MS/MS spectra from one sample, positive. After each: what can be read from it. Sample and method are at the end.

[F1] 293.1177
111.0791:6, 115.0536:5 [C9H7+ loss of C10H10O3], 155.0878:6, 173.0620:6, 179.0615:6, 179.0988:6, 183.0848:8, 211.0775:18
212.0803:8, 228.0994:7, 229.1024:19 [C18H13+ loss of CH2O2 + H2O], 239.0867:15 [C19H11+ loss of 3 H2O], 242.0624:8, 247.1098:7, 248.1135:6, 256.0978:7
257.0970:22 [C19H13O+ loss of 2 H2O], 258.0964:7, 260.0843:11 [C18H12O2+•], 275.1053:100 [C19H15O2+ loss of H2O], 276.1096:13, 277.1421:9
-> Likely formula C19H16O3 ([M+H]+, ion C19H17O3+). It comes off at 3.5 min.

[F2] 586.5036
89.0588:13, 123.1150:4, 133.0846:9, 177.1120:15, 189.1090:4, 213.1117:4, 243.1194:6, 277.2109:6
281.2481:4, 283.1773:6, 283.2627:100 [C18H35O2+], 284.1354:4, 284.1782:4, 284.2659:12, 311.2950:30 [C20H39O2+], 312.2969:10
333.1845:7, 377.2119:6, 421.2422:3, 463.2496:4, 502.3007:3, 507.2705:4
-> Tentative composition C34H68NO6+. It comes off at 7.1 min.

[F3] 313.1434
132.0559:5, 149.0581:7, 151.0413:4, 153.0683:8, 154.0795:7, 155.0842:6, 165.0714:9, 168.0569:7
169.0672:6, 183.0812:34 [C13H11O+ loss of C6H10O3], 191.0870:5, 193.0669:7, 196.0504:5, 199.0753:4 [C13H11O2+ loss of C6H10O2], 207.0834:5, 210.0715:5
211.0757:100 [C14H11O2+ loss of C5H10O2], 212.0795:35, 219.0821:5, 225.0564:5, 225.0895:10, 253.1264:5
-> Likely formula C19H20O4 ([M+H]+, ion C19H21O4+). A better scan would help confirm this. It comes off at 3.8 min.

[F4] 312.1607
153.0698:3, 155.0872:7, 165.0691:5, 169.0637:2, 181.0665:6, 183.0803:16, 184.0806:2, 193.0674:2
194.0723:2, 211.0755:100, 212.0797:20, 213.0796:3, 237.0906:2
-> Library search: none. Tentative formulas, best first: C19H22NO3+ (57% of fragment height). It comes off at 4.6 min.

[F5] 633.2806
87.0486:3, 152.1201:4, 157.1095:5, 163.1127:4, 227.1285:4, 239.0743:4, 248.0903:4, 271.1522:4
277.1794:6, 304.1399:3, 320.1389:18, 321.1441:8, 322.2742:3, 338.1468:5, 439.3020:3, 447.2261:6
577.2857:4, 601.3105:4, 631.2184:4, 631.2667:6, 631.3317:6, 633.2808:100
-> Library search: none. No confident formula. By mass alone: 163.1127 C11H15O+. It comes off at 5.7 min.

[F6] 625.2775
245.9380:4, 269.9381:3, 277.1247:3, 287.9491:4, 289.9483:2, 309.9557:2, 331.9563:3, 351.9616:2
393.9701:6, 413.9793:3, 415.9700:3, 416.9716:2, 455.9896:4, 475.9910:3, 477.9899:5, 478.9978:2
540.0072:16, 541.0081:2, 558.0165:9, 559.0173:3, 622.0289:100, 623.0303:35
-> Tentative composition C38H41O8+. Another ion of the same compound would help confirm this. Much of the strong signal is not assigned to this ion. It comes off at 3.7 min.

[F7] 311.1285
115.0545:3, 128.0621:4, 141.0693:3, 153.0709:9 [C12H9+ loss of C7H10O4], 155.0853:10 [C12H11+ loss of C7H8O4], 156.0899:2, 165.0711:11, 168.0585:5
181.0657:7 [C13H9O+ loss of C6H10O3], 183.0806:35 [C13H11O+ loss of C6H8O3], 184.0853:3, 193.0647:5 [C14H9O+ loss of C5H10O3], 194.0717:3, 207.0786:3, 211.0758:100 [C14H11O2+ loss of C5H8O2], 212.0781:17
223.0791:2, 225.0927:8, 232.0863:3, 233.0949:3, 237.0897:3, 238.0962:3
-> Likely formula C19H18O4 ([M+H]+, ion C19H19O4+). It comes off at 3.9 min.
Possible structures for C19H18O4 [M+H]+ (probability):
  O=C1CCc2ccc(O)c(c2)-c2cc(ccc2O)CCC(=O)C1 (in silico) (0.07)
  O=C1C=CC(O)Cc2ccc(O)c(c2)-c2cc(ccc2O)CC1 (0.06)
  other (0.87)

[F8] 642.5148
89.0616:4, 109.1006:4, 133.0865:14 [C6H13O3+], 175.0972:4, 177.1146:7, 265.1721:3, 283.1754:4 [C12H27O7+], 310.2827:4
311.2953:100 [C20H39O2+], 312.2990:27, 327.2001:4 [C14H31O8+], 333.1920:4 [C16H29O7+], 339.3303:3, 345.2049:6, 377.2160:8, 378.2184:3
419.2288:5, 421.2403:6, 501.2996:3, 551.3031:3, 557.3626:4, 640.0687:4
-> Likely formula C33H68O10 ([M+NH4]+, ion C33H72NO10+). Class: Organooxygen compounds. It comes off at 7.5 min.
Possible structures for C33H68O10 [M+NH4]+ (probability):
  CCCCCCCCCCCCCCCOCCOCCOCCOCCOCCOCCOCCOCCOCCO (0.28)
  other (0.72)

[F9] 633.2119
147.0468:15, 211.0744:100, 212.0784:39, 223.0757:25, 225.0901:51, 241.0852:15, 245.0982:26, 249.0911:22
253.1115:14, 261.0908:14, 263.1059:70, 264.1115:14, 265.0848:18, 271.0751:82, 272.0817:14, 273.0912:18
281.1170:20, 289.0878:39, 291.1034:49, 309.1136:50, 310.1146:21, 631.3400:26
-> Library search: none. Tentative formulas, best first: C24H38N2NaO16+ (92% of fragment height). It comes off at 4.6 min.

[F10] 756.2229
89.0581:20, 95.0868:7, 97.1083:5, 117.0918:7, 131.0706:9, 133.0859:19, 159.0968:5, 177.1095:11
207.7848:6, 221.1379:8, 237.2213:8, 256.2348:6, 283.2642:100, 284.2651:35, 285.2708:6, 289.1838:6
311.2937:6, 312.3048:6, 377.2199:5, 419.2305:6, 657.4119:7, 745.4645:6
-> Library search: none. No confident formula. By mass alone: 131.0706 C6H11O3+, 117.0918 C6H13O2+. It comes off at 6.8 min.

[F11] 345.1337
154.0778:11 [C12H10+•], 155.0871:13, 179.0854:12 [C14H11+ loss of C5H10O6], 183.0811:11 [C13H11O+ loss of C6H10O5], 192.0920:11, 195.0800:10 [C14H11O+ loss of C5H10O5], 203.0858:12 [C16H11+ loss of C3H10O6], 207.0835:25
210.0730:8, 211.0755:100 [C14H11O2+ loss of C5H10O4], 212.0781:10, 225.0901:33 [C15H13O2+ loss of C4H8O4], 226.0928:10, 231.0811:15 [C17H11O+ loss of C2H10O5], 240.2314:13, 245.0956:19 [C18H13O+ loss of CH8O5]
249.0879:9, 253.0880:8, 263.1096:16, 266.2426:10, 273.0911:9 [C19H13O2+ loss of H8O4], 308.2962:14
-> Likely formula C19H20O6 ([M+H]+, ion C19H21O6+). It comes off at 5.4 min.
Possible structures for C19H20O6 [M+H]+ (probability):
  Carpinontriol A, O=C1CC(O)C(O)Cc2ccc(O)c(c2)-c2cc(ccc2O)CC1O (0.21)
  O=C1CC(O)Cc2ccc(O)c(c2)-c2cc(ccc2O)CC(O)C1O (0.07)
  COC(=O)Cc1ccc(Oc2cc(CC(=O)OC)ccc2OC)cc1 (0.05)
  other (0.67)

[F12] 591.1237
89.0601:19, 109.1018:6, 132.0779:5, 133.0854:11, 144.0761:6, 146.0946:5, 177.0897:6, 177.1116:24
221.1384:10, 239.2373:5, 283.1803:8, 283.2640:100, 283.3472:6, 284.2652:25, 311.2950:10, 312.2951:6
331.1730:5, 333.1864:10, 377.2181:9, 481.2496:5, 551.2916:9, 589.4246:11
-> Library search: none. No confident formula. By mass alone: 144.0761 C5H10N3O2+, 109.1018 C8H13+, 89.0601 C4H9O2+. Often a marker: 89.0601 (polyethylene glycol unit); isomers are possible. It comes off at 6.9 min.

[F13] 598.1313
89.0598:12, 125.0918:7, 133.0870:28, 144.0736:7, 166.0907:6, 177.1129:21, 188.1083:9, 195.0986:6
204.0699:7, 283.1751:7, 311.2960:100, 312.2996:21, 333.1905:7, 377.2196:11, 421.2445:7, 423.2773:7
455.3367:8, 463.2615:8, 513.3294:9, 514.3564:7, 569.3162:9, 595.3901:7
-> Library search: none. No confident formula. By mass alone: 133.0870 C6H13O3+, 89.0598 C4H9O2+. Often a marker: 133.0870 (polyethylene glycol unit); isomers are possible. It comes off at 7.4 min.

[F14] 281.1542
105.0693:14 [C8H9+ loss of C11H12O2], 107.0474:16, 109.0293:9 [C6H5O2+ loss of C13H16], 117.0699:11 [C9H9+ loss of C10H12O2], 123.0473:8, 128.0650:8, 129.0713:10, 130.0767:9
133.0652:20 [C9H9O+ loss of C10H12O], 154.0771:8, 165.0713:11, 179.0876:7, 181.0668:10, 183.0801:14 [C13H11O+ loss of C6H10O], 197.0591:22 [C13H9O2+ loss of C6H12], 199.0765:34 [C13H11O2+ loss of C6H10]
200.0773:8, 211.0751:100 [C14H11O2+ loss of C5H10], 212.0801:17, 213.0907:12 [C14H13O2+ loss of C5H8], 225.0913:15 [C15H13O2+ loss of C4H8], 239.1097:12
-> Likely formula C19H20O2 ([M+H]+, ion C19H21O2+). It comes off at 4.5 min.
Possible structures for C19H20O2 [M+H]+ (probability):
  Oc1ccc2cc1Oc1ccc(cc1)CCCC=CCC2 (0.47)
  other (0.53)

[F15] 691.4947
80.0568:9, 89.0600:20 [C4H9O2+], 110.1055:9, 133.0822:14, 161.1272:10, 177.1121:20 [C8H17O4+], 184.0744:13, 189.1354:9
232.1299:13, 283.1749:12 [C12H27O7+], 283.2655:15, 309.2735:9, 311.2960:100 [C20H39O2+], 312.2590:10, 312.2978:24, 317.1865:10
375.2006:11, 507.2723:11, 688.4749:11, 689.4154:14, 689.4565:11, 691.4885:47
-> Tentative composition C35H72NaO11+. Another ion of the same compound would help confirm this. It comes off at 7.5 min.

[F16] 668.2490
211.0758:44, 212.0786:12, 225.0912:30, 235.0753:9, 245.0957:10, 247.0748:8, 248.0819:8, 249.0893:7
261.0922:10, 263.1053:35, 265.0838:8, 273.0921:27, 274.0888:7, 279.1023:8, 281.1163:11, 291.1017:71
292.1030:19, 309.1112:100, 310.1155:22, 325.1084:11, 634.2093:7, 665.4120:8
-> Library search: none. Tentative formulas, best first: C30H42N3O12S+ (97% of fragment height). It comes off at 4.7 min.

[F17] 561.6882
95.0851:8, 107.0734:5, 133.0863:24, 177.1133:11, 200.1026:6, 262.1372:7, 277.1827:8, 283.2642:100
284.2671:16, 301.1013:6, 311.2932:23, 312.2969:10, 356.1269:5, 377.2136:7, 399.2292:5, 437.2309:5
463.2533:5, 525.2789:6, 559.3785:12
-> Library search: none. No confident formula. By mass alone: 133.0863 C6H13O3+, 95.0851 C7H11+. Often a marker: 133.0863 (polyethylene glycol unit); isomers are possible. It comes off at 7.1 min.

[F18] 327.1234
155.0859:10 [C12H11+ loss of C7H8O5], 181.0649:13 [C13H9O+ loss of C6H10O4], 183.0819:12, 199.0751:36 [C13H11O2+ loss of C6H8O3], 202.0780:9, 207.0797:10 [C15H11O+ loss of C4H8O4], 211.0756:100 [C14H11O2+ loss of C5H8O3], 212.0797:24
221.0951:9 [C16H13O+ loss of C3H6O4], 223.0765:12 [C15H11O2+ loss of C4H8O3], 225.0540:10 [C14H9O3+ loss of C5H10O2], 225.0914:12 [C15H13O2+ loss of C4H6O3], 235.0744:15 [C16H11O2+ loss of C3H8O3], 237.0912:11 [C16H13O2+ loss of C3H6O3], 245.0965:22 [C18H13O+ loss of CH6O4], 247.0763:21 [C17H11O2+ loss of C2H8O3]
248.0809:12, 249.0914:28 [C17H13O2+ loss of C2H6O3], 263.1057:11 [C18H15O2+ loss of CH2O2 + H2O], 273.0928:10 [C19H13O2+ loss of 3 H2O], 291.0987:21, 309.1121:10 [C19H17O4+ loss of H2O]
-> Likely formula C19H18O5 ([M+H]+, ion C19H19O5+). It comes off at 3.4 min.

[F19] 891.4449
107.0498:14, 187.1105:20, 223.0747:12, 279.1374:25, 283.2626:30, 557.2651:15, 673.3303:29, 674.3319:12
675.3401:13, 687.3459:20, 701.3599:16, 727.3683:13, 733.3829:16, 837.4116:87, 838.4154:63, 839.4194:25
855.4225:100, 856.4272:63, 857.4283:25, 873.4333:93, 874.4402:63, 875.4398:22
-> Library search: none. No confident formula. Losses from the precursor: H2O to 873.4333, 2 H2O to 855.4225, 3 H2O to 837.4116. By mass alone: 107.0498 C7H7O+. It comes off at 6.6 min.

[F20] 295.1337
115.0548:3, 129.0706:2, 141.0712:3, 153.0702:9 [C12H9+ loss of C7H10O3], 154.0781:4, 155.0857:17 [C12H11+ loss of C7H8O3], 156.0882:3, 165.0705:18 [C13H9+ loss of C6H10O3]
166.0729:3, 168.0570:10, 169.0628:2, 181.0652:6 [C13H9O+ loss of C6H10O2], 182.0706:2, 183.0811:35 [C13H11O+ loss of C6H8O2], 184.0849:7, 193.0653:6 [C14H9O+ loss of C5H10O2]
194.0703:2, 196.0517:2, 211.0760:100 [C14H11O2+ loss of C5H8O], 212.0791:15
-> Tentative composition C19H19O3+. It comes off at 4.6 min.

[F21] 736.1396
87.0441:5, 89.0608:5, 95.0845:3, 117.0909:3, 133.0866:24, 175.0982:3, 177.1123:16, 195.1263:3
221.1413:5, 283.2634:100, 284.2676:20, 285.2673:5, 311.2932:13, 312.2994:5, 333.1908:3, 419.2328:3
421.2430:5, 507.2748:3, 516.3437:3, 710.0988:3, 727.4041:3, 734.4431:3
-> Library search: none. No confident formula. By mass alone: 133.0866 C6H13O3+, 89.0608 C4H9O2+. Often a marker: 133.0866 (polyethylene glycol unit); isomers are possible. It comes off at 7.0 min.

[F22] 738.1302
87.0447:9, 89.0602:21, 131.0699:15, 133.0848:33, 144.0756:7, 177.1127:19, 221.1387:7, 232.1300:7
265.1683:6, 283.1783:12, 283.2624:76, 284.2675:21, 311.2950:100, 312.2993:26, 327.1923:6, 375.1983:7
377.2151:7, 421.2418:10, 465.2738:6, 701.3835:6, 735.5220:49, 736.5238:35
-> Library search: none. No confident formula. By mass alone: 89.0602 C4H9O2+, 87.0447 C4H7O2+. Often a marker: 89.0602 (polyethylene glycol unit); isomers are possible. It comes off at 7.0 min.

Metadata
Source: Homo sapiens
Instrument: maXis
Method: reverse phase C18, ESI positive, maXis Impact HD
Material: hand skin swab
Treatment: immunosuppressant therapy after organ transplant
Extract: methanol 100%
Side: Right
Clinical group: transplant recipients, chronic illness
Time: clinic visit
Data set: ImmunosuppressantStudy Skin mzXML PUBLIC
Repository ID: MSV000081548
